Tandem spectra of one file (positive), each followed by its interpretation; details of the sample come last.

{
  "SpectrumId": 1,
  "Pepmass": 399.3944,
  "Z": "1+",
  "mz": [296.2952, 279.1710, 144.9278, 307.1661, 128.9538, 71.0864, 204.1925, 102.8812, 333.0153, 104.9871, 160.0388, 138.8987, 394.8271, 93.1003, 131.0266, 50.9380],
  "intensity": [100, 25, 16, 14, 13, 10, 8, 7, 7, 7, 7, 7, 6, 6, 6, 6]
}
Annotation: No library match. Tentative formulas, best first: C24H51N2O2+ (18% of fragment height). RT 43 s. CE 35.

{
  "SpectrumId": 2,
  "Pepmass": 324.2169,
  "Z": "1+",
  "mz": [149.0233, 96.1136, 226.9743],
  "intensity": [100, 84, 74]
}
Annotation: Best ion formula, uncertain: C18H30NO4+. RT 324 s. CE 35.

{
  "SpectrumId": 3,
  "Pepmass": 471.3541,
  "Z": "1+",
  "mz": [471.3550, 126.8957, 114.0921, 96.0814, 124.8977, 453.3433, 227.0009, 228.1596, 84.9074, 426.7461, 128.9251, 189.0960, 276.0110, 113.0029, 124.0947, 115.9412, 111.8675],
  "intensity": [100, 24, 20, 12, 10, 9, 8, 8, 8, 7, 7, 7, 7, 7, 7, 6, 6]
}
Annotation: Ion formula C24H47N4O5+; adduct and structure open. A better scan would help confirm this. RT 540 s. CE 35.

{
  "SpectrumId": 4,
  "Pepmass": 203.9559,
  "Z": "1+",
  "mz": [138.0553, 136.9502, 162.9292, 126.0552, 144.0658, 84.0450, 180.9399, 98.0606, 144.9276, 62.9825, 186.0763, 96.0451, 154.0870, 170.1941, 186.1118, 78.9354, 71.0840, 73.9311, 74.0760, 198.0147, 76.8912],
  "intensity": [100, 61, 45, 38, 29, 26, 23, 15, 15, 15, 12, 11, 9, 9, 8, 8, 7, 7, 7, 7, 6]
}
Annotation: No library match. No formula scored well. RT 533 s. CE 35.

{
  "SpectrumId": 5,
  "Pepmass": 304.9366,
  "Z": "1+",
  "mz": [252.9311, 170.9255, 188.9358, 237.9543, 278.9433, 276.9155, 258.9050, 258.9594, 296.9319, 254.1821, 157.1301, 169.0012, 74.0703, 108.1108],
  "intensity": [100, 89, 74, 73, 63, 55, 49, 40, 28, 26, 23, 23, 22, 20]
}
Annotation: Reads as inorganic or metal-containing ion. RT 525 s. CE 35.

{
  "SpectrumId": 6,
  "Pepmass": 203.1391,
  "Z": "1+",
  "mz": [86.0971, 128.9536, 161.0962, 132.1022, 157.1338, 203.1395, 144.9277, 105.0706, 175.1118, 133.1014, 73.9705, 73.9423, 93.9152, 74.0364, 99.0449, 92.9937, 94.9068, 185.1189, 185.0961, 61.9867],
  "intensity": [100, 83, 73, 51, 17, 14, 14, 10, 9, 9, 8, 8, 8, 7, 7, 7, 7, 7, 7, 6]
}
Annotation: C9H19N2O3+; most likely C9H18N2O3 as [M+H]+. No structure assigned. RT 231 s. CE 35.

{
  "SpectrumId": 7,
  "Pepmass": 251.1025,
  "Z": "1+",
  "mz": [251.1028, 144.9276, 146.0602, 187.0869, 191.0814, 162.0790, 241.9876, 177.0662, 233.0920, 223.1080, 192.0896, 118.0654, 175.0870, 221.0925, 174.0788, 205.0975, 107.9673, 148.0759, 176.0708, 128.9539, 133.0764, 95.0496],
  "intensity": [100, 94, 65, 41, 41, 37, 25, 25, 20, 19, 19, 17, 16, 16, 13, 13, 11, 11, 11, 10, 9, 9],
  "ann": ["C12H15N2O4+ (precursor)", "", "C9H8NO+ (loss of C3H7NO3)", "C11H11N2O+ (loss of CH2O2 + H2O)", "C10H11N2O2+ (loss of C2H4O2)", "C9H10N2O+•", "", "C9H9N2O2+ (loss of C3H6O2)", "C12H13N2O3+ (loss of H2O)", "C11H15N2O3+ (loss of CO)", "C10H12N2O2+•", "C8H8N+ (loss of C4H7NO4)", "C10H11N2O+ (loss of C2H4O3)", "C11H13N2O3+ (loss of CH2O)", "C10H10N2O+•", "C11H13N2O2+ (loss of CH2O2)", "", "C9H10NO+ (loss of C3H5NO3)", "C10H10NO2+ (loss of C2H5NO2)", "", "C8H9N2+ (loss of C4H6O4)", "C6H7O+ (loss of C6H8N2O3)"]
}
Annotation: Ion formula C12H15N2O4+; adduct and structure open. RT 442 s. CE 35.

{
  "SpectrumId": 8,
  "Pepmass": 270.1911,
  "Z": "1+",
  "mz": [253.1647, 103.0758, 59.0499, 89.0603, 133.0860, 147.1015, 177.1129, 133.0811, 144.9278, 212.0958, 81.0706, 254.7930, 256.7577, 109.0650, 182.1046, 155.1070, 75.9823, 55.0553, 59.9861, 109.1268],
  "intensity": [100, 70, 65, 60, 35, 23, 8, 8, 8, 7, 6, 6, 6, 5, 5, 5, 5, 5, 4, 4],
  "ann": ["C11H25O6+ (loss of NH3)", "C5H11O2+ (loss of C6H17NO4)", "C3H7O+", "C4H9O2+ (loss of C7H19NO4)", "C6H13O3+ (loss of C5H15NO3)", "C7H15O3+ (loss of C4H13NO3)", "C8H17O4+ (loss of C3H11NO2)", "", "", "", "C6H9+ (loss of C5H19NO6)", "", "", "C7H9O+ (loss of C4H19NO5)", "", "C9H15O2+ (loss of C2H13NO4)", "", "C4H7+", "", ""]
}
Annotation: [M+NH4]+ of C11H24O6, probably 2,5,8,11,14-Pentaoxahexadecan-16-ol, COCCOCCOCCOCCOCCO. Likely class: Organooxygen compounds. RT 106 s. CE 35.
Structure candidates for C11H24O6 [M+NH4]+, most likely first: 2,5,8,11,14-Pentaoxahexadecan-16-ol, COCCOCCOCCOCCOCCO: 87%; not listed: 13%

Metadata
Mass spectrometer: Q Exactive
Sample metadata: setting: Puget Sound seawater, 8 m depth, summer; latitude and longitude as deposited: 48.15 N, 123.01 W; time: 6 hours; dose: 90 nM; treatment: 13C7,15N-labelled homarine; material: marine particulate matter on filter; method: HILIC positive mode DDA
Study: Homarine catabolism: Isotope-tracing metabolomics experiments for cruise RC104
